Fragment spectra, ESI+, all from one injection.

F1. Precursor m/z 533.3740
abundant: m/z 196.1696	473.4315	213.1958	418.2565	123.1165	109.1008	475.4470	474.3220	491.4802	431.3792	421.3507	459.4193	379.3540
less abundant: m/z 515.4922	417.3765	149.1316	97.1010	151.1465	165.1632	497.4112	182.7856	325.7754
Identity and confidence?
Low-mass fragments fit 165.1632 C12H21+, 149.1316 C11H17+, 123.1165 C9H15+, 109.1008 C8H13+, 97.1010 C7H13+. RT = 37.4 min

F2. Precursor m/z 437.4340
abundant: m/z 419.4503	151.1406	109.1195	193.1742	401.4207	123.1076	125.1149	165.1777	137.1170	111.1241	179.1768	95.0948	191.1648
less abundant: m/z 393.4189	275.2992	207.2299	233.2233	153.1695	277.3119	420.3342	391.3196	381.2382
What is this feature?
Composition C29H57O2+; not identified further. This scan alone may not settle the call. Much of the strong signal is not assigned to this ion. RT = 37.3 min

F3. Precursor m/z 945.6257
abundant: m/z 361.1919 [C21H30O3P+]	417.2545
less abundant: m/z 473.3163	305.1294 [C17H22O3P+]
Identity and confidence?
Best ion formula, uncertain: C58H91O6P2+. Likely class: Benzene and substituted derivatives. RT = 37.9 min.
Chance of each structure for C29H45O3P [2M+H]+: bis(2,4-ditert-butylphenyl) methyl phosphite, COP(Oc1ccc(C(C)(C)C)cc1C(C)(C)C)Oc1ccc(C(C)(C)C)cc1C(C)(C)C, p=0.29; CC(C)(C)c1ccc(OP(C)(=O)Oc2ccc(C(C)(C)C)cc2C(C)(C)C)c(C(C)(C)C)c1, p=0.11; none of these, p=0.60

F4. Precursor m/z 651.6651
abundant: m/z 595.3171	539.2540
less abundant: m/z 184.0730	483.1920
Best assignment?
Best ion formula, uncertain: C42H85N2O2+. The selected precursor is its M+2 isotope peak. RT = 37.5 min

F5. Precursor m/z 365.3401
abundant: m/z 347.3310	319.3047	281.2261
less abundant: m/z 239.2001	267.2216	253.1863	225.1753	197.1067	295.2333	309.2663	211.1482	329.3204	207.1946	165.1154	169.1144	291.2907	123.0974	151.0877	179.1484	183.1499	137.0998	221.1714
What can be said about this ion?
Composition C24H45O2+; not identified further. Much of the strong signal is not assigned to this ion. RT = 37.7 min

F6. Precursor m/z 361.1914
abundant: m/z 361.1923 [precursor]	305.1297 [C17H22O3P+ (C4H8 lost)]
less abundant: m/z 249.0672 [C13H14O3P+]
What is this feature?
Ion C21H30O3P+, likely [M+H]+ of C21H29O3P; structure open. Likely class: Benzene and substituted derivatives. RT = 37.3 min.
Chance of each structure for C21H29O3P [M+H]+: CC(C)(C)c1ccc(OP(C)(=O)Oc2ccc(C(C)(C)C)cc2)cc1, p=0.20; CC(C)(C)c1ccccc1OP(C)(=O)Oc1ccccc1C(C)(C)C (in silico), p=0.04; none of these, p=0.76

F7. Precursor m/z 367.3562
abundant: m/z 367.3560 [precursor]	109.1009 [C8H13+]
less abundant: m/z 123.1166 [C9H15+]	111.1166 [C8H15+]	97.1007 [C7H13+]	149.1323 [C11H17+]	95.0851 [C7H11+]	349.3461 [C24H45O+ (H2O lost)]	137.1323 [C10H17+]	151.1480 [C11H19+]	271.3191	125.0961 [C8H13O+]	191.1799 [C14H23+]	125.1323 [C9H17+]	270.3155	331.3344 [C24H43+ (2 H2O lost)]	163.1478 [C12H19+]	99.0800 [C6H11O+]	121.1010 [C9H13+]	139.1115 [C9H15O+]	311.1633
low abundance: m/z 322.3094
What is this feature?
Ion C24H47O2+, likely [M+H]+ of C24H46O2; structure open. This scan alone may not settle the call. RT = 37.4 min

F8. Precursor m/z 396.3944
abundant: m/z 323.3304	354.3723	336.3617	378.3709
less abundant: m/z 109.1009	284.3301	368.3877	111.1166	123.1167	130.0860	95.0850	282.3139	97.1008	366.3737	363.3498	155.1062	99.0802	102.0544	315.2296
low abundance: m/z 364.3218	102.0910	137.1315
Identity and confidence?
Low-mass fragments fit 123.1167 C9H15+, 111.1166 C8H15+, 109.1009 C8H13+, 102.0544 C4H8NO2+, 97.1008 C7H13+, 95.0850 C7H11+. Candidate ion formulas, none certain: C24H50N3O+ 0.09. RT = 37.8 min

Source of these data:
Sample origin: Homo sapiens
Instrument: LTQ Orbitrap Velos
Study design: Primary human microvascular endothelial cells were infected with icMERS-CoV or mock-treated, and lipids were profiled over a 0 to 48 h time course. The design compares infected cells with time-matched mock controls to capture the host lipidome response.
Treatment: mock infection
Material: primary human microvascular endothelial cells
Extract: MPLEx chloroform phase (lipids)
Method: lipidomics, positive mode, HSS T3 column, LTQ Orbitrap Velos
Time: 0 h
Project: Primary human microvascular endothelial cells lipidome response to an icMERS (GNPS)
